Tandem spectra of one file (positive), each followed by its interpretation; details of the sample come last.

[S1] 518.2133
+++, above 40% of base peak: [297.145 [C17H22NaO3+]]
++, 10-40%: [253.156 [C16H22NaO+], 341.135 [C18H22NaO5+ (loss of C10H11NO2)], 474.222, 518.213 [C28H33NNaO7+ (precursor)]]
+, below 10%: [41.000, 172.071, 191.066, 218.076, 235.147, 279.134, 298.152, 323.122]
What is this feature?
Ion formula probably C28H33NNaO7+. Estimated probability 0.62. Eluted at 5.4 min.

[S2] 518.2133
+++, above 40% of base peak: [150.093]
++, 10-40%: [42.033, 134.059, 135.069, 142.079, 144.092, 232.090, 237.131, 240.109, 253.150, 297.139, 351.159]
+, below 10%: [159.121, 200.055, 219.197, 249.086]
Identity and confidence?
Ion formula probably C28H33NNaO7+. A better scan would help confirm this. Eluted at 5.4 min.

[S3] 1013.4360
+++, above 40% of base peak: [297.145 [C17H22NaO3+], 518.214 [C28H33NNaO7+]]
++, 10-40%: [253.156, 341.135 [C18H22NaO5+], 474.225 [C27H33NNaO5+]]
+, below 10%: [172.072, 218.076, 235.144 [C13H19N2O2+], 298.153, 323.123, 475.230, 519.216, 669.303]
Which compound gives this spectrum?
Ion formula probably C56H66N2NaO14+. Estimated probability 0.77. Eluted at 5.4 min.

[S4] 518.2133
+++, above 40% of base peak: [297.146 [C17H22NaO3+]]
++, 10-40%: [253.156 [C16H22NaO+], 341.136 [C18H22NaO5+ (loss of C10H11NO2)], 474.223 [C27H33NNaO5+ (loss of CO2)], 518.215 [C28H33NNaO7+ (precursor)]]
+, below 10%: [150.090, 159.118, 172.074 [C9H11NNaO+], 218.078 [C10H13NNaO3+], 235.144, 279.135, 323.125 [C18H20NaO4+ (loss of C10H13NO3)]]
Which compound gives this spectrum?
Ion formula probably C28H33NNaO7+. Estimated probability 0.62. Eluted at 5.4 min.

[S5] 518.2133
+++, above 40% of base peak: [150.092 [C9H12NO+]]
++, 10-40%: [159.117 [C12H15+], 172.074 [C9H11NNaO+], 200.055 [C8H10NO5+], 218.078 [C10H13NNaO3+], 240.106, 297.141]
+, below 10%: [41.000 [H2NaO+], 124.006, 147.061, 160.990, 178.057, 203.075, 211.064, 224.119, 241.117, 253.135, 285.962, 299.119]
What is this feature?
Ion formula probably C28H33NNaO7+. A better scan would help confirm this. Estimated probability 0.71. Eluted at 5.4 min.

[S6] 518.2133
+++, above 40% of base peak: [297.146 [C17H22NaO3+]]
++, 10-40%: [253.156 [C16H22NaO+], 341.136 [C18H22NaO5+ (loss of C10H11NO2)], 474.225 [C27H33NNaO5+ (loss of CO2)], 518.215 [C28H33NNaO7+ (precursor)]]
+, below 10%: [159.117, 172.073 [C9H11NNaO+], 218.078 [C10H13NNaO3+], 279.136, 323.125 [C18H20NaO4+ (loss of C10H13NO3)]]
Which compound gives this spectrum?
Ion formula probably C28H33NNaO7+. Estimated probability 0.62. Eluted at 5.4 min.

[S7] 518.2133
+++, above 40% of base peak: [150.091 [C9H12NO+], 297.146 [C17H22NaO3+]]
++, 10-40%: [105.072, 117.071, 139.035, 159.027 [C4H8NaO5+], 159.115, 206.093 [C13H13NNa+], 218.081 [C12H12NO3+], 226.106 [C11H16NO4+], 240.061, 256.134]
+, below 10%: [66.979 [CNaO2+], 67.055, 107.052, 130.162, 150.116, 151.074 [C7H12NaO2+], 178.089, 186.229, 187.225, 231.049 [C9H11O7+], 294.096, 323.110 [C14H20NaO7+ (loss of C14H13N)], 343.155, 496.176]
Best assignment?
Ion formula probably C28H33NNaO7+. A better scan would help confirm this. Estimated probability 0.71. Eluted at 5.4 min.

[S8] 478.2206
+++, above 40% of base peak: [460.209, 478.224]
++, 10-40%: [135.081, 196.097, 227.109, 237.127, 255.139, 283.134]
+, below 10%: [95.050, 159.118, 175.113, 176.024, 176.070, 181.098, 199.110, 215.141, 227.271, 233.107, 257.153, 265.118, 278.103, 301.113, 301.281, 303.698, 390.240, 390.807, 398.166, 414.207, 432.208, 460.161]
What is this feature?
Ion formula probably C28H32NO6+. A better scan would help confirm this. Eluted at 5.4 min.

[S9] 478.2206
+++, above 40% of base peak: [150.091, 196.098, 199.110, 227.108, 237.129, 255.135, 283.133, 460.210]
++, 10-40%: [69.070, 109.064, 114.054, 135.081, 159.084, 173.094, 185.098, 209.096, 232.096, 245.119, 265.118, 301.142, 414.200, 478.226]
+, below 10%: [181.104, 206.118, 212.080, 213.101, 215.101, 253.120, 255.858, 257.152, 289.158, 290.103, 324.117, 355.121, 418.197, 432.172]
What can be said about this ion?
Ion formula probably C28H32NO6+. A better scan would help confirm this. Eluted at 5.4 min.

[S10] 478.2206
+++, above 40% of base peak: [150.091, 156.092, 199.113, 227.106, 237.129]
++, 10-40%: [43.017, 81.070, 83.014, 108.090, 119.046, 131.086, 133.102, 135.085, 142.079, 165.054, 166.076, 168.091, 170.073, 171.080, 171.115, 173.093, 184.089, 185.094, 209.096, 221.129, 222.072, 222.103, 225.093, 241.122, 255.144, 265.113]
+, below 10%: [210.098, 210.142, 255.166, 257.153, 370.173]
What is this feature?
Ion formula probably C28H32NO6+. A better scan would help confirm this. Eluted at 5.4 min.

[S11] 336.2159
+++, above 40% of base peak: [166.122, 192.138 [C12H18NO+ (loss of C7H12O3)], 287.164 [C18H23O3+ (loss of CH7NO)], 305.174 [C18H25O4+ (loss of CH5N)]]
++, 10-40%: [85.065 [C5H9O+], 109.100 [C8H13+], 114.055 [C5H8NO2+], 121.102, 127.074, 135.080 [C9H11O+], 175.113, 179.106 [C11H15O2+ (loss of C8H15NO2)], 184.133 [C10H18NO2+ (loss of C9H12O2)], 187.147 [C14H19+ (loss of C5H11NO4)], 213.128, 218.151, 231.138 [C15H19O2+ (loss of C4H11NO2)], 269.152, 274.215, 300.197, 318.205, 336.213 [C19H30NO4+ (precursor)]]
+, below 10%: [81.070 [C6H9+], 123.115, 127.112 [C8H15O+], 131.082, 147.116, 161.095, 180.101, 185.131 [C14H17+ (loss of C5H13NO4)], 196.134, 205.122 [C13H17O2+ (loss of C6H13NO2)], 210.150, 225.162, 243.173 [C17H23O+ (loss of C2H7NO3)], 259.169 [C17H23O2+ (loss of C2H7NO2)]]
Best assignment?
Ion formula probably C19H30NO4+. Estimated probability 0.69. Eluted at 5.4 min.

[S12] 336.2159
+++, above 40% of base peak: [67.054 [C5H7+], 79.054 [C6H7+], 81.070 [C6H9+], 85.064 [C5H9O+], 91.054 [C7H7+], 93.069 [C7H9+], 95.084 [C7H11+], 105.070 [C8H9+], 107.085 [C8H11+], 121.101 [C9H13+], 147.116 [C11H15+ (loss of C8H15NO4)]]
++, 10-40%: [41.037, 43.016, 55.054 [C4H7+], 57.032, 58.028 [C2H4NO+], 69.071, 83.011, 109.065 [C7H9O+], 109.100, 119.084, 123.081 [C8H11O+], 128.069, 131.085 [C10H11+], 133.100 [C10H13+], 135.081 [C9H11O+], 135.115, 142.087 [C7H12NO2+ (loss of C12H18O2)], 143.086 [C11H11+ (loss of C8H19NO4)], 145.065 [C10H9O+ (loss of C9H21NO3)], 145.100, 146.107, 151.112 [C10H15O+ (loss of C9H15NO3)], 163.072, 170.109 [C13H14+•], 175.145]
Best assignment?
C19H30NO4+; most likely C19H29NO4 as [M+H]+. No structure assigned. Estimated probability 0.72. Eluted at 5.4 min.

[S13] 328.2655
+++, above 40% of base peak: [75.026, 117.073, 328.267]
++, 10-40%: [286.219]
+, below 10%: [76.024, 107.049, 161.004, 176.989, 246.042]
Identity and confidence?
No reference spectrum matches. Tentative formulas, best first: C19H38NOS+, score 0.22. Mass differences fit C3H6 to 286.219. Eluted at 5.4 min.

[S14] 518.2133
+++, above 40% of base peak: [150.091 [C9H12NO+], 297.145 [C17H22NaO3+]]
++, 10-40%: [57.071 [C4H9+], 122.059, 135.069 [C8H9NO+•], 159.118, 166.050 [C8H8NO3+], 172.057 [C5H11NNaO4+], 297.275]
+, below 10%: [93.069 [C7H9+], 107.048 [C7H7O+], 192.067, 204.049, 218.081 [C12H12NO3+], 220.081 [C8H14NO6+], 228.080 [C17H10N+], 229.067, 233.044 [C12H9O5+], 240.114, 241.116, 242.089, 253.145, 298.146]
Best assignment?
Ion formula probably C28H33NNaO7+. A better scan would help confirm this. Estimated probability 0.70. Eluted at 5.5 min.

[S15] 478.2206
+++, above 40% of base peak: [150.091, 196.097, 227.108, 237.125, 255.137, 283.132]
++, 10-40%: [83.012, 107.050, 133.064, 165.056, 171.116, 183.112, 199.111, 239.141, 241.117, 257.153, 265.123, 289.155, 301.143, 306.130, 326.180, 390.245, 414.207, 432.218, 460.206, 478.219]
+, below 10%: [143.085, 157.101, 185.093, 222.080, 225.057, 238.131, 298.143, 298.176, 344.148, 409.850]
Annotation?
Ion formula probably C28H32NO6+. Eluted at 5.5 min.

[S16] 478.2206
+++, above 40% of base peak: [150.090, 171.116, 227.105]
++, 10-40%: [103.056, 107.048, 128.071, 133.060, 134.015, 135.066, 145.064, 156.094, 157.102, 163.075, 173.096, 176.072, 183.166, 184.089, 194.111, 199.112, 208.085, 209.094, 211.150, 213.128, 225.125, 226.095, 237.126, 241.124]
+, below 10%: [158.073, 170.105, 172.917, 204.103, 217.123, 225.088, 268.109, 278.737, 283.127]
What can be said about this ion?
Ion formula probably C28H32NO6+. A better scan would help confirm this. Eluted at 5.5 min.

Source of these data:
Species: Penicillium atrosanguineum
Acquired on: 6545 Q-TOF LC/MS
Preparation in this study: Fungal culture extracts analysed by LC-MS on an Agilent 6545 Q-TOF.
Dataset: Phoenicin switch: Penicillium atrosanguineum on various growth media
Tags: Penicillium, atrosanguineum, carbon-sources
